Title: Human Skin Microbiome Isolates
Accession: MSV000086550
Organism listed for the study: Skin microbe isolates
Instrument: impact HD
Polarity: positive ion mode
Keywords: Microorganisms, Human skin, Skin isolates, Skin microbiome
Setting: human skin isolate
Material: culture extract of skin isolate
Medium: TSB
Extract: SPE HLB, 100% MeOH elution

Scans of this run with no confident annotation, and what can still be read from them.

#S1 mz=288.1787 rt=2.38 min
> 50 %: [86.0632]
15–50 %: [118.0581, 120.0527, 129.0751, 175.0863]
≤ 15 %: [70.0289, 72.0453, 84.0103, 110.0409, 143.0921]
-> Likely magnesium adduct ion: MgC11H26N3O4+. Confidence 0.55.

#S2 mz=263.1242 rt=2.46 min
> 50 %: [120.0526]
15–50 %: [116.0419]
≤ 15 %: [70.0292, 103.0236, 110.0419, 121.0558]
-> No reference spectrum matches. Ranked ion formulas (unconfirmed): C10H19N2O6+ (41% of fragment height). Small ions: 70.0292 C3H4NO+.

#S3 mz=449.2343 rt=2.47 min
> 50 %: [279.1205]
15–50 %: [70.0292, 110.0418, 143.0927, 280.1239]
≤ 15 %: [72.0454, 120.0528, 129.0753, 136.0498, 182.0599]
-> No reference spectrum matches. No formula scored well. Small ions: 143.0927 C5H11N4O+, 70.0292 C3H4NO+.

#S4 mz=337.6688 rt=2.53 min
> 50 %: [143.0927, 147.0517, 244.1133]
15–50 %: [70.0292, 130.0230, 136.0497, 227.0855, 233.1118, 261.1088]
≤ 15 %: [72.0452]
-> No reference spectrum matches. No formula scored well. Small ions: 70.0292 C3H4NO+.

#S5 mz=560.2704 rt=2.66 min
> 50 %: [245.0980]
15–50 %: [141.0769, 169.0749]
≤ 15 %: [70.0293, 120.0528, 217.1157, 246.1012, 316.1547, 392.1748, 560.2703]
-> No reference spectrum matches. No formula scored well. Small ions: 141.0769 C5H9N4O+, 70.0293 C3H4NO+.

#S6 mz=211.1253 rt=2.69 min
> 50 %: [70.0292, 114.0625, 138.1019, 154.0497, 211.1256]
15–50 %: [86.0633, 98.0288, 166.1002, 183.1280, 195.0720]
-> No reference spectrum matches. No formula scored well.

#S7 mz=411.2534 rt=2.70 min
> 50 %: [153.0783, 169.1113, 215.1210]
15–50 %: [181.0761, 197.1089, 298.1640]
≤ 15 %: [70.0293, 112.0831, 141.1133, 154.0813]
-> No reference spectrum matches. No formula scored well. Small ions: 141.1133 C6H13N4+, 70.0293 C3H4NO+.

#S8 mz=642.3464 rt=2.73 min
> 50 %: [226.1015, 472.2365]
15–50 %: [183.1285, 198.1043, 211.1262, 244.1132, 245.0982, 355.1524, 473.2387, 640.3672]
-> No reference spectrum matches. No formula scored well.

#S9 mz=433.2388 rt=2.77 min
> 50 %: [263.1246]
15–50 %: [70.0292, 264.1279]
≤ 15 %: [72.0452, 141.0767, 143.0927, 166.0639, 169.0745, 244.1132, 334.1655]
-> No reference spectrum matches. No formula scored well. Small ions: 143.0927 C5H11N4O+, 141.0767 C5H9N4O+, 70.0292 C3H4NO+.

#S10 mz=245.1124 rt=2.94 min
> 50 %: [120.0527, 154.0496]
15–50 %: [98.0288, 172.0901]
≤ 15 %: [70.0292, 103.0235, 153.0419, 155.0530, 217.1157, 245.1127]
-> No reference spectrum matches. No formula scored well. Neutral losses: C3H9NO2 to 154.0496. Small ions: 154.0496 C7H8NO3+, 70.0292 C3H4NO+.

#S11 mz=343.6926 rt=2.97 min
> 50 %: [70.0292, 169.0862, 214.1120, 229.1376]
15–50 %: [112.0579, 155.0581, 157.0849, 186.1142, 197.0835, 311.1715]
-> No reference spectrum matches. No formula scored well. Small ions: 70.0292 C3H4NO+.

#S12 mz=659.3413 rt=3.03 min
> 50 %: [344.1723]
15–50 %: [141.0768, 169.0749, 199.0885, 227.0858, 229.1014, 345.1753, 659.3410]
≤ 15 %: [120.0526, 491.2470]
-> Best ion formula, uncertain: C32H47N6O9+. The call may need more than this one scan. Confidence 0.74.
Peaks: 141.0768 C5H9N4O+; 227.0858 C18H11+; 229.1014 C18H13+; 344.1723 C17H22N5O3+; 491.2470 C19H35N6O9+; 659.3410 precursor
Structure candidates for C32H46N6O9 [M+H]+, most likely first: CC(N)C(=O)N1CCCC1C(=O)NC(Cc1ccccc1)C(=O)N1CCCC1C(=O)NC(CCC(=O)O)C(=O)NC(C(=O)O)C(C)C (in silico): 15%; something else: 85%

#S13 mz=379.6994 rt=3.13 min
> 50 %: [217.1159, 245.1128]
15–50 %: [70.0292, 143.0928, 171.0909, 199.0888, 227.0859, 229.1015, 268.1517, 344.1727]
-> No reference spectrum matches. No formula scored well. Small ions: 143.0928 C5H11N4O+, 70.0292 C3H4NO+.

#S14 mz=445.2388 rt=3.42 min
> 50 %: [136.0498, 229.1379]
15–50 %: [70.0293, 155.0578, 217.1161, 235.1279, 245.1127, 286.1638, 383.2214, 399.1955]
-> Likely magnesium adduct ion: MgC17H38N2O8Na+. Confidence 0.53.

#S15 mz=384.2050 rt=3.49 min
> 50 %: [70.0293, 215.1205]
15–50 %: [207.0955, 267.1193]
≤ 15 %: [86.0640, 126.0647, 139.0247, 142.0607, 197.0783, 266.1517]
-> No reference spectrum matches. No formula scored well. Small ions: 142.0607 C5H8N3O2+, 70.0293 C3H4NO+.

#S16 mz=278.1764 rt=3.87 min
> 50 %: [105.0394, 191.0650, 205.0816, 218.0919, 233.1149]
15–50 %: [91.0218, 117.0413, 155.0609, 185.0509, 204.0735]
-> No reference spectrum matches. No formula scored well.

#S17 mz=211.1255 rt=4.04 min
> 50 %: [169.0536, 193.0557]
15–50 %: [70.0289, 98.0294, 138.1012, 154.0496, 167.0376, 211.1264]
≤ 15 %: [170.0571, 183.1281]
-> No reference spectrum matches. No formula scored well.

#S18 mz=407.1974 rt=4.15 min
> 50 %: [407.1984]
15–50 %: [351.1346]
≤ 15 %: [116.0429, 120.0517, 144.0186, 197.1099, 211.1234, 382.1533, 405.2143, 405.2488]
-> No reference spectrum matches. No formula scored well. Neutral losses: C4H8 to 351.1346.

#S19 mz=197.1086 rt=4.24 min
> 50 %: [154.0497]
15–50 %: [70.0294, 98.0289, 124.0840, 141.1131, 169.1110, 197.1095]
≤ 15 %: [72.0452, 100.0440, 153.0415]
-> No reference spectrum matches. No formula scored well.

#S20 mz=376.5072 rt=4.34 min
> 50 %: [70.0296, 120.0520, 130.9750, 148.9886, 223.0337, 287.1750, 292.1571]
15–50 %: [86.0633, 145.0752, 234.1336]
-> Reads as inorganic or metal-containing ion. A better scan would help confirm this. Confidence 0.78.

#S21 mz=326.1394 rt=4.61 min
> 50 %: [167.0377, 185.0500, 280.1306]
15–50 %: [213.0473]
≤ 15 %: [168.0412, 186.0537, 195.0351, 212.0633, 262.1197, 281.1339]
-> Best ion formula, uncertain: C19H20NO4+. Much of the strong signal is not assigned to this ion.

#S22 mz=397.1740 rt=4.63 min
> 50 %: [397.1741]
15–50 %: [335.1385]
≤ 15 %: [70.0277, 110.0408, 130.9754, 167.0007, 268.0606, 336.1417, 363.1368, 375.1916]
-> Best ion formula, uncertain: C20H26N2NaO5+. A better scan would help confirm this.

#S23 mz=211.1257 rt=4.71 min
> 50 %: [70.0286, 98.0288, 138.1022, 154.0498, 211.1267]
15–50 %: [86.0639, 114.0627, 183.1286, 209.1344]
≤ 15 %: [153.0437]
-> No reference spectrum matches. No formula scored well.

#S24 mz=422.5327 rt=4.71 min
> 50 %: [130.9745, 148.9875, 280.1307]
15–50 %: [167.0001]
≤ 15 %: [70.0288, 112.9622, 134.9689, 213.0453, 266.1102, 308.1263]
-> Reads as inorganic or metal-containing ion. A better scan would help confirm this. Confidence 0.78.

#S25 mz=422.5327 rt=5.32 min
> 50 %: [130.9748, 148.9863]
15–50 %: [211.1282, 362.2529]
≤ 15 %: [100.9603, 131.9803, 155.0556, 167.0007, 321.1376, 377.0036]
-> Reads as inorganic or metal-containing ion. A better scan would help confirm this. Confidence 0.78.

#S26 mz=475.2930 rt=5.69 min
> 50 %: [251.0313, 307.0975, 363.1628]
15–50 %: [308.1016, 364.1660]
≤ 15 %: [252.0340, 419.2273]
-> Best ion formula, uncertain: C26H35N8O+. This ion alone may not settle the call. Much of the strong signal is not assigned to this ion.

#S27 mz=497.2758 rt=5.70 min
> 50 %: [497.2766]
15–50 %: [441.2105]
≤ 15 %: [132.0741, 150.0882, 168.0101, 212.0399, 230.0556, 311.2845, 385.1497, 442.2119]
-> Best ion formula, uncertain: C26H34N8NaO+. A better scan would help confirm this.

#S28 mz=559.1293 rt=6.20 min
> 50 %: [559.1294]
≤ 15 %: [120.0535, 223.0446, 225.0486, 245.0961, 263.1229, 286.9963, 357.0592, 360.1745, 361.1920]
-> Best ion formula, uncertain: C26H25ClN6NaO3S+. A better scan would help confirm this. Confidence 0.69.
Peaks: 120.0535 C4H7N3Na+; 357.0592 C22H13O3S+; 361.1920 C23H25N2O2+; 559.1294 precursor
Structure candidates for C26H25ClN6O3S [M+Na]+, most likely first: N#CCCN(C1CCCC1)S(=O)(=O)c1ccc(Nc2ncc3c(n2)-c2ccc(Cl)cc2NC(=O)C3)cc1: 8%; [C-]#[N+]CCN(C1CCCC1)S(=O)(=O)c1ccc(Nc2ncc3c(n2)-c2ccc(Cl)cc2NC(=O)C3)cc1: 3%; something else: 89%

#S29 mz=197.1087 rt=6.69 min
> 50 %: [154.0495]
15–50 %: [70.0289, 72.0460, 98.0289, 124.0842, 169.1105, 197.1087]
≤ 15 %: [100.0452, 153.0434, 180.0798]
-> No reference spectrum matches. No formula scored well.

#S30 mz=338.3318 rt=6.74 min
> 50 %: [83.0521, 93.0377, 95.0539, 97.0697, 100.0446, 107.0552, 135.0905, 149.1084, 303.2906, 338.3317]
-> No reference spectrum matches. No formula scored well.

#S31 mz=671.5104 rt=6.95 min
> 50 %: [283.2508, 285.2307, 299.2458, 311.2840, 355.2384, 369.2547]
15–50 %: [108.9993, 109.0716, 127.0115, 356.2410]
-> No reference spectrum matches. No formula scored well.

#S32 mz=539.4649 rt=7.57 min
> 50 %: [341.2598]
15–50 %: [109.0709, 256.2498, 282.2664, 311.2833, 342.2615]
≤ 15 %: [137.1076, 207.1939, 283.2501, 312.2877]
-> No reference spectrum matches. No formula scored well. Small ions: 137.1076 C8H13N2+.

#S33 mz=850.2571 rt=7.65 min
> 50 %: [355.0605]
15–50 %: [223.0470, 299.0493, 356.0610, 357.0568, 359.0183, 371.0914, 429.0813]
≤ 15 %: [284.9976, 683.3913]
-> Best ion formula, uncertain: C42H44NO18+. This ion alone may not settle the call. Confidence 0.77.
Peaks: 223.0470 C10H9NO5+•; 371.0914 C23H15O5+; 429.0813 C21H17O10+

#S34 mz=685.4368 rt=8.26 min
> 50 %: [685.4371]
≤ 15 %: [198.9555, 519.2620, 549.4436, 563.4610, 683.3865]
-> Ion formula C42H63NaO4P+; adduct and structure open. This ion alone may not settle the call.
